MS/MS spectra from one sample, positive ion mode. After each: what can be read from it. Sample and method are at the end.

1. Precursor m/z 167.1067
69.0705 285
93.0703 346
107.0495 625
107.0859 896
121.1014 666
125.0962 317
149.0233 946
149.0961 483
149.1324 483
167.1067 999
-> Composition C10H15O2+; not identified further. Possibly formed in the source. Estimated probability 1.00. tR 764 s.
Fragment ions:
  m/z 69.0705 C5H9+ loss of C5H6O2
  m/z 93.0703 C7H9+ loss of C3H6O2
  m/z 107.0495 C7H7O+ loss of C3H8O
  m/z 107.0859 C8H11+ loss of C2H4O2
  m/z 121.1014 C9H13+ loss of CH2O2
  m/z 125.0962 C8H13O+ loss of C2H2O
  m/z 149.0961 C10H13O+ loss of H2O
  m/z 167.1067 C10H15O2+ (precursor)

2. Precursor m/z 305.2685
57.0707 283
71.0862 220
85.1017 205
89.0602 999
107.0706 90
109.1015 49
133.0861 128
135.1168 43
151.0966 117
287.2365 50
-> Tentatively 2-[2-(2-undecoxyethoxy)ethoxy]ethanol, CCCCCCCCCCCOCCOCCOCCO or a related isomer (C17H36O4, [M+H]+). Class: Organooxygen compounds. Estimated probability 0.69. tR 770 s.
Fragment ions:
  m/z 57.0707 C4H9+
  m/z 71.0862 C5H11+
  m/z 85.1017 C6H13+
  m/z 107.0706 C4H11O3+
  m/z 109.1015 C8H13+
  m/z 135.1168 C10H15+
  m/z 151.0966 C6H15O4+
Ranked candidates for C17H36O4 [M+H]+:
  2-[2-(2-undecoxyethoxy)ethoxy]ethanol, CCCCCCCCCCCOCCOCCOCCO, p=0.69
  2-[2-[2-(2-methyldecoxy)ethoxy]ethoxy]ethanol, CCCCCCCCC(C)COCCOCCOCCO, p=0.04
  not listed, p=0.27

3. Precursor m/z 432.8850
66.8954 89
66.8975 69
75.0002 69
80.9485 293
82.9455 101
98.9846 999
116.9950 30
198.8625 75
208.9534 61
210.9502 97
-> Likely inorganic or metal-containing ion. Estimated probability 0.80. tR 771 s.

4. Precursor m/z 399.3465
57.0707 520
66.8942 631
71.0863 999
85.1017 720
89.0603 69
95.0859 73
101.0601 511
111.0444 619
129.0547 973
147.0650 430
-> Ion C24H47O4+, likely [M+H]+ of C24H46O4; structure open. Class: Fatty Acyls. Estimated probability 0.97. tR 771 s.
Fragment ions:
  m/z 57.0707 C4H9+
  m/z 71.0863 C5H11+
  m/z 85.1017 C6H13+
  m/z 95.0859 C7H11+
  m/z 101.0601 C5H9O2+
  m/z 111.0444 C6H7O2+
  m/z 129.0547 C6H9O3+
  m/z 147.0650 C6H11O4+
Ranked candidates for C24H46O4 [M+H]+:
  bis(7-methyloctyl) hexanedioate, CC(C)CCCCCCOC(=O)CCCCC(=O)OCCCCCCC(C)C, p=0.16
  dinonyl hexanedioate, CCCCCCCCCOC(=O)CCCCC(=O)OCCCCCCCCC, p=0.03
  not listed, p=0.81

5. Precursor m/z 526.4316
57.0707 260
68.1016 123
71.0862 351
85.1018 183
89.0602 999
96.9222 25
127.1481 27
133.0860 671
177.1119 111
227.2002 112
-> Tentatively CCCCCCCCCCCCCOCCOCCOCCOCCOCCOCCOCCO or a related isomer (C27H56O8, [M+NH4]+). Class: Organooxygen compounds. Estimated probability 0.68. tR 787 s.
Fragment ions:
  m/z 57.0707 C4H9+
  m/z 71.0862 C5H11+
  m/z 85.1018 C6H13+
  m/z 227.2002 C14H27O2+
Ranked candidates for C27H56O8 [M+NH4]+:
  CCCCCCCCCCCCCOCCOCCOCCOCCOCCOCCOCCO, p=0.68
  CC(C)CCCCCCCCCCOCCOCCOCCOCCOCCOCCOCCO, p=0.04
  not listed, p=0.28

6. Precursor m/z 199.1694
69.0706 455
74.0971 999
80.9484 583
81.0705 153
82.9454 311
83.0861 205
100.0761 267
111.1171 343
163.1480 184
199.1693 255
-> Ion C12H23O2+, likely [M+H]+ of C12H22O2; structure open. tR 787 s.

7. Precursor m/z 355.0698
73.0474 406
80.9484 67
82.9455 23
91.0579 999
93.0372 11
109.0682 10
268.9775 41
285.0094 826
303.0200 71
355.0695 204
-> Likely siloxane background ion. Estimated probability 0.95. tR 787 s.

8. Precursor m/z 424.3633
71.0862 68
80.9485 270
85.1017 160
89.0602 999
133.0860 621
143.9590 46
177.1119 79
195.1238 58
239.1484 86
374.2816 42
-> Likely Laureth-5, CCCCCCCCCCCCOCCOCCOCCOCCOCCO or a close isomer (C22H46O6, [M+NH4]+). Class: Organooxygen compounds. Estimated probability 0.89. tR 790 s.
Fragment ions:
  m/z 71.0862 C5H11+
  m/z 85.1017 C6H13+
  m/z 195.1238 C8H19O5+
Ranked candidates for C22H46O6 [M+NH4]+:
  Laureth-5, CCCCCCCCCCCCOCCOCCOCCOCCOCCO, p=0.41
  CCCCCC(C)CCCCCOCCOCCOCCOCCOCCO, p=0.07
  CCCCCCCCC(C)CCOCCOCCOCCOCCOCCO, p=0.06
  CCCCCCC(C)CCCCOCCOCCOCCOCCOCCO, p=0.03
  not listed, p=0.43

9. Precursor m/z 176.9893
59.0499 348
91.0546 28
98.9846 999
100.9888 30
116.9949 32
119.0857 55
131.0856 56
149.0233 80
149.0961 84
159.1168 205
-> Formula: undetermined. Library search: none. tR 790 s.

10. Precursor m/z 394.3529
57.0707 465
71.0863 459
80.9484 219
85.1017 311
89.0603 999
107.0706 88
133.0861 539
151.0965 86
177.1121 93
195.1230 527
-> By mass alone: 133.0861 C6H13O3+, 107.0706 C4H11O3+, 89.0603 C4H9O2+, 85.1017 C6H13+, 71.0863 C5H11+, 57.0707 C4H9+. Possible markers: 133.0861 (polyethylene glycol unit), 89.0603 (polyethylene glycol unit). Formula: undetermined. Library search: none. tR 790 s.

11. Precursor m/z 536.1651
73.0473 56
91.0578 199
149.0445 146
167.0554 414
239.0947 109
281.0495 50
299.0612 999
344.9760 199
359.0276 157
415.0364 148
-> Likely siloxane background ion. Estimated probability 0.95. tR 793 s.

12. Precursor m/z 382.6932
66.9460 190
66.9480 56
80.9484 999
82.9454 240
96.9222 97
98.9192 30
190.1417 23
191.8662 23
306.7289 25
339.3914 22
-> Likely inorganic or metal-containing ion. Estimated probability 0.80. tR 794 s.

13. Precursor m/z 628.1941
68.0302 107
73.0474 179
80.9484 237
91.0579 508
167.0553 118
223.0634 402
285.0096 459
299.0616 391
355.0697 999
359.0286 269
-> Likely siloxane background ion. Estimated probability 0.95. tR 796 s.

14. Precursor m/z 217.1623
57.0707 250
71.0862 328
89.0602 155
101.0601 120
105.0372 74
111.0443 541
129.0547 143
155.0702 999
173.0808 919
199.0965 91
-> By mass alone: 71.0862 C5H11+, 57.0707 C4H9+. Formula: undetermined. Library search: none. tR 797 s.

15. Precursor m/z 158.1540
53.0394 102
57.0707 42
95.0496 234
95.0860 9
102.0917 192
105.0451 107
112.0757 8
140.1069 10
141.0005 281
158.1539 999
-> Ion C9H20NO+, likely [M+H]+ of C9H19NO; structure open. tR 797 s.

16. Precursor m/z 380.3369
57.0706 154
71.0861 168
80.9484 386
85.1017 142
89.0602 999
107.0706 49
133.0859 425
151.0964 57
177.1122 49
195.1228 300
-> Tentatively 3,6,9,12-Tetraoxatetracosan-1-ol, CCCCCCCCCCCCOCCOCCOCCOCCO or a related isomer (C20H42O5, [M+NH4]+). Class: Organooxygen compounds. Estimated probability 0.69. tR 800 s.
Fragment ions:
  m/z 57.0706 C4H9+
  m/z 71.0861 C5H11+
  m/z 85.1017 C6H13+
  m/z 107.0706 C4H11O3+
  m/z 151.0964 C6H15O4+
  m/z 195.1228 C8H19O5+
Ranked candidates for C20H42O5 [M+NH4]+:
  3,6,9,12-Tetraoxatetracosan-1-ol, CCCCCCCCCCCCOCCOCCOCCOCCO, p=0.69
  2-[2-[2-[2-(5-methylundecoxy)ethoxy]ethoxy]ethoxy]ethanol, CCCCCCC(C)CCCCOCCOCCOCCOCCO, p=0.05
  not listed, p=0.26

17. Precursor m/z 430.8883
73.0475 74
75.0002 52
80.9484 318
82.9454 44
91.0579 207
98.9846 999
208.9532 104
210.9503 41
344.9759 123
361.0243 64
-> Likely inorganic or metal-containing ion. Estimated probability 0.80. tR 800 s.

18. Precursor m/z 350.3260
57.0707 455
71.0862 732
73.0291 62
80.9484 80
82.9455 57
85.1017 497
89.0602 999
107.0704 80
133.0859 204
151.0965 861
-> Tentatively 2-[2-(2-tridecoxyethoxy)ethoxy]ethanol, CCCCCCCCCCCCCOCCOCCOCCO or a related isomer (C19H40O4, [M+NH4]+). Class: Organooxygen compounds. Estimated probability 0.52. tR 804 s.
Fragment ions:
  m/z 57.0707 C4H9+
  m/z 71.0862 C5H11+
  m/z 73.0291 C3H5O2+
  m/z 85.1017 C6H13+
  m/z 107.0704 C4H11O3+
  m/z 151.0965 C6H15O4+
Ranked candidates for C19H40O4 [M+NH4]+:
  2-[2-(2-tridecoxyethoxy)ethoxy]ethanol, CCCCCCCCCCCCCOCCOCCOCCO, p=0.35
  2-[2-[2-(11-methyldodecoxy)ethoxy]ethoxy]ethanol, CC(C)CCCCCCCCCCOCCOCCOCCO, p=0.07
  not listed, p=0.58

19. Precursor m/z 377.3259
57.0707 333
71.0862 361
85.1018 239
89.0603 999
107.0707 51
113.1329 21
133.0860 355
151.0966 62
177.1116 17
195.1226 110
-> Tentatively 2-[2-[2-(2-tridecoxyethoxy)ethoxy]ethoxy]ethanol, CCCCCCCCCCCCCOCCOCCOCCOCCO or a related isomer (C21H44O5, [M+H]+). Class: Organooxygen compounds. Estimated probability 0.52. tR 807 s.
Fragment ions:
  m/z 57.0707 C4H9+
  m/z 71.0862 C5H11+
  m/z 85.1018 C6H13+
  m/z 107.0707 C4H11O3+
  m/z 151.0966 C6H15O4+
  m/z 195.1226 C8H19O5+
Ranked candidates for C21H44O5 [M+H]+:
  2-[2-[2-(2-tridecoxyethoxy)ethoxy]ethoxy]ethanol, CCCCCCCCCCCCCOCCOCCOCCOCCO, p=0.35
  not listed, p=0.65

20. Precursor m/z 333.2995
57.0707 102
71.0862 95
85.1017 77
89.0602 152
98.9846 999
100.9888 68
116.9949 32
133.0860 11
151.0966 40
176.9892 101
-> Composition C19H41O4+; not identified further. This ion alone may not settle the call. Much of the strong signal is not assigned to this ion. tR 807 s.

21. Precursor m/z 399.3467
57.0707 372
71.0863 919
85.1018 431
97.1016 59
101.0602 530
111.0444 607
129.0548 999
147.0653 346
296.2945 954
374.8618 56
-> Ion C24H47O4+, likely [M+H]+ of C24H46O4; structure open. Class: Fatty Acyls. Estimated probability 0.97. tR 810 s.
Fragment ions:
  m/z 57.0707 C4H9+
  m/z 71.0863 C5H11+
  m/z 85.1018 C6H13+
  m/z 97.1016 C7H13+
  m/z 101.0602 C5H9O2+
  m/z 111.0444 C6H7O2+
  m/z 129.0548 C6H9O3+
  m/z 147.0653 C6H11O4+
Ranked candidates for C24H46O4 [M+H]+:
  bis(7-methyloctyl) hexanedioate, CC(C)CCCCCCOC(=O)CCCCC(=O)OCCCCCCC(C)C, p=0.16
  dinonyl hexanedioate, CCCCCCCCCOC(=O)CCCCC(=O)OCCCCCCCCC, p=0.03
  not listed, p=0.81

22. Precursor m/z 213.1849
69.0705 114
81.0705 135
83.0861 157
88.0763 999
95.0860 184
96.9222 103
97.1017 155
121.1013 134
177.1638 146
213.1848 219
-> Composition C13H25O2+; not identified further. tR 810 s.

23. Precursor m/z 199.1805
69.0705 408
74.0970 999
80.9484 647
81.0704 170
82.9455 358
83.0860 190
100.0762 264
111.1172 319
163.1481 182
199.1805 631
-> Tentative composition C11H23N2O+. The call may need more than this one scan. Estimated probability 0.81. tR 810 s.
Fragment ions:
  m/z 69.0705 C5H9+
  m/z 74.0970 C4H12N+
  m/z 81.0704 C6H9+
  m/z 83.0860 C6H11+
  m/z 100.0762 C5H10NO+ loss of C6H13N
  m/z 111.1172 C8H15+ loss of C3H8N2O
  m/z 199.1805 C11H23N2O+ (precursor)
Ranked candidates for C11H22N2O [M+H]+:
  3-cyclohexyl-1,1-diethylurea, CCN(CC)C(=O)NC1CCCCC1, p=0.10
  not listed, p=0.90

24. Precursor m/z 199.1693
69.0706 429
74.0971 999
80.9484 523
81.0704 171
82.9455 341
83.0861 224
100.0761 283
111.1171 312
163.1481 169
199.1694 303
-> Ion C12H23O2+, likely [M+H]+ of C12H22O2; structure open. Estimated probability 0.96. tR 820 s.
Fragment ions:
  m/z 69.0706 C5H9+
  m/z 81.0704 C6H9+
  m/z 83.0861 C6H11+
  m/z 111.1171 C8H15+ loss of C4H8O2
  m/z 163.1481 C12H19+ loss of 2 H2O
  m/z 199.1694 C12H23O2+ (precursor)

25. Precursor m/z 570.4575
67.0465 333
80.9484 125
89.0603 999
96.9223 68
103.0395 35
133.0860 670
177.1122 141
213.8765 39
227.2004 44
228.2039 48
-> Tentative composition C29H64NO9+. The call may need more than this one scan. Estimated probability 0.59. tR 820 s.
Fragment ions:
  m/z 89.0603 C4H9O2+
  m/z 133.0860 C6H13O3+
  m/z 177.1122 C8H17O4+
  m/z 227.2004 C14H27O2+

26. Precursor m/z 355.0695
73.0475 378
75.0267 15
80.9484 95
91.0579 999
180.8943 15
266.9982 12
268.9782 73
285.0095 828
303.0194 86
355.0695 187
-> Likely siloxane background ion. Estimated probability 0.95. tR 820 s.

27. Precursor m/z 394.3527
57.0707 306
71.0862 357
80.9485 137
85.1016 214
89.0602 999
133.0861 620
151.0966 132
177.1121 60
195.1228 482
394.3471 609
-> By mass alone: 133.0861 C6H13O3+, 89.0602 C4H9O2+, 85.1016 C6H13+, 71.0862 C5H11+, 57.0707 C4H9+. Possible markers: 133.0861 (polyethylene glycol unit), 89.0602 (polyethylene glycol unit). Formula: undetermined. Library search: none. tR 823 s.

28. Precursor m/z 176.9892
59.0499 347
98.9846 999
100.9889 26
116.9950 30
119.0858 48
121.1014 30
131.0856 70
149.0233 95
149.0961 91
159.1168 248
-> Formula: undetermined. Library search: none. tR 823 s.

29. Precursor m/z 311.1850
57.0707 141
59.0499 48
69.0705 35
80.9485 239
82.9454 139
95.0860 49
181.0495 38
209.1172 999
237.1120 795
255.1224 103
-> Tentative composition C17H27O5+. The call may need more than this one scan. Estimated probability 0.68. tR 823 s.
Fragment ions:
  m/z 57.0707 C4H9+
  m/z 59.0499 C3H7O+
  m/z 95.0860 C7H11+
  m/z 209.1172 C12H17O3+
  m/z 237.1120 C13H17O4+ loss of C4H10O
  m/z 255.1224 C13H19O5+ loss of C4H8

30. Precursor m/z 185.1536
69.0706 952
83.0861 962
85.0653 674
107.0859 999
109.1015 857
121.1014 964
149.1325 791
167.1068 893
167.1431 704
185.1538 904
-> Tentatively delta-Undecalactone, CCCCCCC1CCCC(=O)O1 or a related isomer (C11H20O2, [M+H]+). Estimated probability 0.60. tR 824 s.
Fragment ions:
  m/z 69.0706 C5H9+
  m/z 83.0861 C6H11+
  m/z 85.0653 C5H9O+
  m/z 107.0859 C8H11+ loss of C3H10O2
  m/z 109.1015 C8H13+ loss of C3H8O2
  m/z 121.1014 C9H13+ loss of C2H8O2
  m/z 149.1325 C11H17+ loss of 2 H2O
  m/z 167.1431 C11H19O+ loss of H2O
  m/z 185.1538 C11H21O2+ (precursor)
Ranked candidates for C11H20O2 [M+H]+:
  delta-Undecalactone, CCCCCCC1CCCC(=O)O1, p=0.16
  CCCCCCC1(C)CCC(=O)O1, p=0.04
  not listed, p=0.80

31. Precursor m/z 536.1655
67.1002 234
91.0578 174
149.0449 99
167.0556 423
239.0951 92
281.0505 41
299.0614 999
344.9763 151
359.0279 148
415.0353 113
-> Likely siloxane background ion. Estimated probability 0.95. tR 829 s.

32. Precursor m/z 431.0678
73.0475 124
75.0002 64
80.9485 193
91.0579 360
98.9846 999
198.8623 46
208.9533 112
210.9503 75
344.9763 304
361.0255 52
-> Likely inorganic or metal-containing ion. Estimated probability 0.65. tR 830 s.

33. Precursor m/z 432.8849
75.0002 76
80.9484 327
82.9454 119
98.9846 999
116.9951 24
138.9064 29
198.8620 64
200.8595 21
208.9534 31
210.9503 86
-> Likely inorganic or metal-containing ion. Estimated probability 0.80. tR 837 s.

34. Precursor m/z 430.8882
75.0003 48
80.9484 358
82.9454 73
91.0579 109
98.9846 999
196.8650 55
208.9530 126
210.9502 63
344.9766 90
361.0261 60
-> Likely inorganic or metal-containing ion. Estimated probability 0.80. tR 837 s.

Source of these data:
Instrument: Q Exactive
Run type: blank
Project: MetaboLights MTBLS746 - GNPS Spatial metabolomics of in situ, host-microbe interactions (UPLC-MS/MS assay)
Tags: GNPS Metabolomics MetaboLights
